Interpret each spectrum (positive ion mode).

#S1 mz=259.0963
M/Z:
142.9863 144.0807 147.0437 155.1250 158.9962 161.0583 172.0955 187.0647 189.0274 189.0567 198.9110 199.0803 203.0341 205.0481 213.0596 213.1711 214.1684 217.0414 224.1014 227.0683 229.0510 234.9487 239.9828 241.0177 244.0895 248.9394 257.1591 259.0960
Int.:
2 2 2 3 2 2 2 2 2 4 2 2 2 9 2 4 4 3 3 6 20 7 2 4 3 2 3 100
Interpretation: Ion formula C15H15O4+; adduct and structure open. RT 1.4 min.

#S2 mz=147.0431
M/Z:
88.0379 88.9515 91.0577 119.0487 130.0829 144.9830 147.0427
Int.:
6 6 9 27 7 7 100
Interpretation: Ion formula C9H7O2+; adduct and structure open. This scan alone may not settle the call. RT 1.5 min.

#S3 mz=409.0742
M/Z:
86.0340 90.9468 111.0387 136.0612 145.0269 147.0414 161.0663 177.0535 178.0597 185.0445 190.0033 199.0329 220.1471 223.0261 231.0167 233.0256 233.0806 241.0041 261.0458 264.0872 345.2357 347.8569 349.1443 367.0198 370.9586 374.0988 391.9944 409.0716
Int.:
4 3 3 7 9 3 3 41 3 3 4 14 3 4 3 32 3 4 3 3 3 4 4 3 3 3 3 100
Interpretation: Tentative composition C16H18NaO11+. RT 1.5 min.
Annotated peaks: 147.0414: C7H8NaO2+ | 185.0445: C8H9O5+ | 233.0256: C6H10NaO8+ | 233.0806: C13H13O4+ | 261.0458: C6H13O11+ | 409.0716: precursor
Chance of each structure for C16H18O11 [M+Na]+: O-Feruloylgalactaric acid, COc1cc(C=CC(=O)OC(C(=O)O)C(O)C(O)C(O)C(=O)O)ccc1O: 0.21 | not listed: 0.79

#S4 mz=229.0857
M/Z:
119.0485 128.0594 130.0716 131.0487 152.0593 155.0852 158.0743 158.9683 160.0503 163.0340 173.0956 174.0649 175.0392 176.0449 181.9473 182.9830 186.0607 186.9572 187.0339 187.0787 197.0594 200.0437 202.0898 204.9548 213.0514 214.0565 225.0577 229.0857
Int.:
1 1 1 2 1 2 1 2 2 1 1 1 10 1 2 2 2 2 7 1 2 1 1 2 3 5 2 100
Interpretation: Ion formula C14H13O3+; adduct and structure open. RT 1.5 min.

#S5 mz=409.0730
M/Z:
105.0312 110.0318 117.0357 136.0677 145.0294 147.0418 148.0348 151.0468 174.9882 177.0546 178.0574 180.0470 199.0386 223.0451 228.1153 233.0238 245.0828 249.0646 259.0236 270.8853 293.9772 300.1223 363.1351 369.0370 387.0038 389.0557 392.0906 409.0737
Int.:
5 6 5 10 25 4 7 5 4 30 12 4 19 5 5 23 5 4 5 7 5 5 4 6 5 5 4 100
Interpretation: Likely O-Feruloylgalactaric acid, COc1cc(C=CC(=O)OC(C(=O)O)C(O)C(O)C(O)C(=O)O)ccc1O (C16H18O11, [M+Na]+). Likely class: Organooxygen compounds. This scan alone may not settle the call. RT 1.5 min.
Annotated peaks: 105.0312: C5H6NaO+ | 145.0294: C9H5O2+ | 147.0418: C7H8NaO2+ | 174.9882: C5H3O7+ | 177.0546: C10H9O3+ feruloyl acylium | 199.0386: C12H7O3+ | 223.0451: C7H11O8+ | 245.0828: C14H13O4+ | 259.0236: C13H7O6+ | 409.0737: precursor
Chance of each structure for C16H18O11 [M+Na]+: O-Feruloylgalactaric acid, COc1cc(C=CC(=O)OC(C(=O)O)C(O)C(O)C(O)C(=O)O)ccc1O: 0.80 | not listed: 0.20

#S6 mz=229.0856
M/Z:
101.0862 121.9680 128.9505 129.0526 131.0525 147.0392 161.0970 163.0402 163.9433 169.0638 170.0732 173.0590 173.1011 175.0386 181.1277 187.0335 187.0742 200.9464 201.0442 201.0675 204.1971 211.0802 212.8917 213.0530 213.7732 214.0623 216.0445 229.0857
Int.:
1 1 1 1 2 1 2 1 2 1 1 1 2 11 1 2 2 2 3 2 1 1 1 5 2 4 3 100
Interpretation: Ion formula C14H13O3+; adduct and structure open. RT 1.5 min.

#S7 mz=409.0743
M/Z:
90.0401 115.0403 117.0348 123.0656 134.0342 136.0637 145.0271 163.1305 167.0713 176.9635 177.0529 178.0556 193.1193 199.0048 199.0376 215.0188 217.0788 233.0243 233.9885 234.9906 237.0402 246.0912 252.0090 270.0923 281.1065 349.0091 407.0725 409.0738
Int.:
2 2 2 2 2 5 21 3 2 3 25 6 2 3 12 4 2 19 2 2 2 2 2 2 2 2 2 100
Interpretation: [M+Na]+ of C16H18O11; a weak lead is O-Feruloylgalactaric acid, COc1cc(C=CC(=O)OC(C(=O)O)C(O)C(O)C(O)C(=O)O)ccc1O or something close to it. RT 1.5 min.
Annotated peaks: 115.0403: C5H7O3+ | 117.0348: C8H5O+ | 123.0656: C4H11O4+ | 167.0713: C9H11O3+ | 176.9635: C2H2NaO8+ | 215.0188: C8H7O7+ | 237.0402: C11H9O6+ | 409.0738: precursor
Chance of each structure for C16H18O11 [M+Na]+: O-Feruloylgalactaric acid, COc1cc(C=CC(=O)OC(C(=O)O)C(O)C(O)C(O)C(=O)O)ccc1O: 0.21 | COc1cc(C=CC(=O)OC(C(O)C(=O)O)C(O)C(O)C(=O)O)ccc1O (in silico): 0.04 | not listed: 0.75

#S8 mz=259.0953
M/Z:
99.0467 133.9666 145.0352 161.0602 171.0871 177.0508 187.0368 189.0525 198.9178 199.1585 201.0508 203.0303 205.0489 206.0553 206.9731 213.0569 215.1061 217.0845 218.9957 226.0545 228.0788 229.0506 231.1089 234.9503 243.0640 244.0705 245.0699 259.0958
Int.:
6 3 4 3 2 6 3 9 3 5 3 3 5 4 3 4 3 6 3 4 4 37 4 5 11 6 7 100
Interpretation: Tentative composition C15H15O4+. RT 1.6 min.
Annotated peaks: 161.0602: C10H9O2+ (loss of C5H6O2) | 205.0489: C11H9O4+ (loss of C4H6) | 215.1061: C14H15O2+ (loss of CO2) | 217.0845: C13H13O3+ (loss of C2H2O) | 229.0506: C13H9O4+ (loss of C2H6) | 243.0640: C14H11O4+ (loss of CH4) | 259.0958: precursor
Chance of each structure for C15H14O4 [M+H]+: Xanthoxyletin, COc1c2c(cc3oc(=O)ccc13)OC(C)(C)C=C2: 0.25 | 5-Methoxyseselin, COc1cc2c(c3oc(=O)ccc13)C=CC(C)(C)O2: 0.11 | Alloxanthoxyletin, COc1cc2oc(=O)ccc2c2c1C=CC(C)(C)O2: 0.07 | not listed: 0.57

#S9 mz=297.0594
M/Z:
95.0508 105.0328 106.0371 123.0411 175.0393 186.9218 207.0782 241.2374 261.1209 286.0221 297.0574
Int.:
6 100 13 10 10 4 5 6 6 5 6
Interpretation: Tentative composition C13H13O8+. This scan alone may not settle the call. RT 1.6 min.
Annotated peaks: 105.0328: C7H5O+ | 175.0393: C10H7O3+ | 297.0574: precursor
Chance of each structure for C13H12O8 [M+H]+: 2-(2-benzoyloxy-2-oxoethyl)-2-hydroxybutanedioic acid, O=C(O)CC(O)(CC(=O)OC(=O)c1ccccc1)C(=O)O: 0.07 | 2-benzoyloxypropane-1,2,3-tricarboxylic acid, O=C(O)CC(CC(=O)O)(OC(=O)c1ccccc1)C(=O)O: 0.05 | not listed: 0.88

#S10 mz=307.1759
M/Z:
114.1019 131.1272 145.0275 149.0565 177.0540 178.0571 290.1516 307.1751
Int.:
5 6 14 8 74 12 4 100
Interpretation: Likely Feruloyl agmatine, COc1cc(C=CC(=O)NCCCCNC(=N)N)ccc1O (C15H22N4O3, [M+H]+). Likely class: Cinnamic acids and derivatives. RT 1.6 min.
Annotated peaks: 114.1019: C5H12N3+ (piece *CCCCNC(=N)N) | 145.0275: C9H5O2+ | 177.0540: C10H9O3+ feruloyl acylium | 290.1516: C15H20N3O3+ (loss of NH3) | 307.1751: precursor
Chance of each structure for C15H22N4O3 [M+H]+: Feruloyl agmatine, COc1cc(C=CC(=O)NCCCCNC(=N)N)ccc1O: 0.74 | not listed: 0.26

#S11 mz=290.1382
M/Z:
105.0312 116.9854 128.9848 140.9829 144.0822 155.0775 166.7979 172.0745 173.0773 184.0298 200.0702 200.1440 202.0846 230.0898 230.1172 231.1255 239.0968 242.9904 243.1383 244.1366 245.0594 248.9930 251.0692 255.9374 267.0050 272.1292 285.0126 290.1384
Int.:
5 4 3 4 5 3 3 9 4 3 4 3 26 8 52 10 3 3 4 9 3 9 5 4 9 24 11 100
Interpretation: C16H20NO4+; most likely C16H19NO4 as [M+H]+. No structure assigned. RT 1.6 min.
Annotated peaks: 172.0745: C11H10NO+ | 200.0702: C12H10NO2+ (loss of C4H10O2) | 200.1440: C14H18N+ (loss of C2H2O4) | 202.0846: C12H12NO2+ (loss of C4H8O2) | 230.1172: C14H16NO2+ (loss of C2H4O2) | 272.1292: C16H18NO3+ (loss of H2O) | 290.1384: precursor

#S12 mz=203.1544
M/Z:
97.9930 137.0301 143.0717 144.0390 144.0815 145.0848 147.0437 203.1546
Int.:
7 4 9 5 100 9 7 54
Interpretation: C13H19N2+; most likely C13H18N2 as [M+H]+. No structure assigned. Likely class: Indoles and derivatives. This scan alone may not settle the call. RT 1.6 min.
Annotated peaks: 144.0815: C10H10N+ (loss of C3H9N) | 203.1546: precursor

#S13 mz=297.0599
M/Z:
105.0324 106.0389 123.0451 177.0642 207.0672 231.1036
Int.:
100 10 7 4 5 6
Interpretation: Tentative composition C13H13O8+. This scan alone may not settle the call. RT 1.6 min.
Annotated peaks: 105.0324: C7H5O+ | 123.0451: C7H7O2+
Chance of each structure for C13H12O8 [M+H]+: 2-(2-benzoyloxy-2-oxoethyl)-2-hydroxybutanedioic acid, O=C(O)CC(O)(CC(=O)OC(=O)c1ccccc1)C(=O)O: 0.07 | 2-benzoyloxypropane-1,2,3-tricarboxylic acid, O=C(O)CC(CC(=O)O)(OC(=O)c1ccccc1)C(=O)O: 0.05 | not listed: 0.88

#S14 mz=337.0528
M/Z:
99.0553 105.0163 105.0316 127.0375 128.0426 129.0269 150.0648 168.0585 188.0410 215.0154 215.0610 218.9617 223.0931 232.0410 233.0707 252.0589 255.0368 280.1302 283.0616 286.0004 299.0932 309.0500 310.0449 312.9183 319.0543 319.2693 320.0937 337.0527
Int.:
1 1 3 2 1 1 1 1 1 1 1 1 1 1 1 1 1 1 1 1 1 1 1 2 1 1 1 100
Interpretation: Ion formula C13H14NaO9+; adduct and structure open. This ion alone may not settle the call. RT 1.7 min.

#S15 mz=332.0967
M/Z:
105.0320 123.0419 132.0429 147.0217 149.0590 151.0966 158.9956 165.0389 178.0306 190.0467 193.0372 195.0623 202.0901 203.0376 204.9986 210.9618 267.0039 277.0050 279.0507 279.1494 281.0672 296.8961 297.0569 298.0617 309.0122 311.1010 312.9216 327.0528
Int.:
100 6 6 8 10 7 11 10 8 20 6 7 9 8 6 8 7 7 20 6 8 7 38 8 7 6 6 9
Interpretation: C13H18NO9+; most likely C13H14O9 as [M+NH4]+. No structure assigned. This scan alone may not settle the call. RT 1.7 min.
Annotated peaks: 105.0320: C7H5O+ | 149.0590: C9H9O2+ | 165.0389: C5H9O6+ | 204.9986: C6H5O8+ | 279.0507: C13H11O7+ (loss of 2 H2O + NH3)
Chance of each structure for C13H14O9 [M+NH4]+: 2-benzoyloxy-3,4,5-trihydroxyhexanedioic acid, O=C(OC(C(=O)O)C(O)C(O)C(O)C(=O)O)c1ccccc1: 0.45 | O=C(OC(C(O)C(=O)O)C(O)C(O)C(=O)O)c1ccccc1 (in silico): 0.04 | not listed: 0.51

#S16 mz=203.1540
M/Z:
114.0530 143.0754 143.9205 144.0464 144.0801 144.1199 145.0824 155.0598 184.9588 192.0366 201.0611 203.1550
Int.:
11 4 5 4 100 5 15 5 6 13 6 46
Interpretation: C13H19N2+; most likely C13H18N2 as [M+H]+. No structure assigned. Likely class: Indoles and derivatives. This scan alone may not settle the call. RT 1.7 min.
Annotated peaks: 144.0801: C10H10N+ (loss of C3H9N) | 203.1550: precursor

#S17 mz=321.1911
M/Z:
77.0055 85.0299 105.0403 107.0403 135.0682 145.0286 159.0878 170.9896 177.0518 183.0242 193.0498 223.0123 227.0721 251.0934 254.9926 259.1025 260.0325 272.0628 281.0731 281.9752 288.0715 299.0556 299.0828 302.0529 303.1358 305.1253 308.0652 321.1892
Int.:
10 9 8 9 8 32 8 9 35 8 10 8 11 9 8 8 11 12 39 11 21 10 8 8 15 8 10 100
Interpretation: Tentative composition C16H25N4O3+. This scan alone may not settle the call. RT 1.7 min.

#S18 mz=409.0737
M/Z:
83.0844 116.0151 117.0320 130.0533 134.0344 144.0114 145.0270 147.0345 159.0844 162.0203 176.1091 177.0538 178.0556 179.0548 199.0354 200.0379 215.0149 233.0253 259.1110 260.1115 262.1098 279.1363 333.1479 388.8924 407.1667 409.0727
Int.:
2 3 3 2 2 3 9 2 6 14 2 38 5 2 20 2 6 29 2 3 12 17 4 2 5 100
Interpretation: [M+Na]+ of C16H18O11; best candidate, uncertain: O-Feruloylgalactaric acid, COc1cc(C=CC(=O)OC(C(=O)O)C(O)C(O)C(O)C(=O)O)ccc1O. Likely class: Organooxygen compounds. RT 1.7 min.
Annotated peaks: 83.0844: C6H11+ | 177.0538: C10H9O3+ | 179.0548: C6H11O6+ | 199.0354: C10H8NaO3+ | 215.0149: C6H8NaO7+ | 233.0253: C6H10NaO8+ | 409.0727: precursor
Chance of each structure for C16H18O11 [M+Na]+: O-Feruloylgalactaric acid, COc1cc(C=CC(=O)OC(C(=O)O)C(O)C(O)C(O)C(=O)O)ccc1O: 0.52 | not listed: 0.48

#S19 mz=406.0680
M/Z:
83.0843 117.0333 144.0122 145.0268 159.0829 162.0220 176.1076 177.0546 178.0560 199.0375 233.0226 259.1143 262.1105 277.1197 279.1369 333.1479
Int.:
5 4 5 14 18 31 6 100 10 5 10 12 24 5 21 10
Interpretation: Ranked ion formulas (unconfirmed): C15H15F3N3O5S+, score 0.11. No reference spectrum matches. RT 1.7 min.

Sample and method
Sample origin: Citrus sinensis
Mass spectrometer: maXis 4G
Study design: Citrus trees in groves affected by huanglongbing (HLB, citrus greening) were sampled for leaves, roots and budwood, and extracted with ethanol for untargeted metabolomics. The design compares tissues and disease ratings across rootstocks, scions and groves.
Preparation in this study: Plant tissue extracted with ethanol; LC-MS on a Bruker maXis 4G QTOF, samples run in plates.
Sample: strain: Ruby Red; health: Sick; hlb disease rating: 4; material: Leaf; genotype: rootstock: 897 (Cleo x Flying Dragon Trifoliate)
Title: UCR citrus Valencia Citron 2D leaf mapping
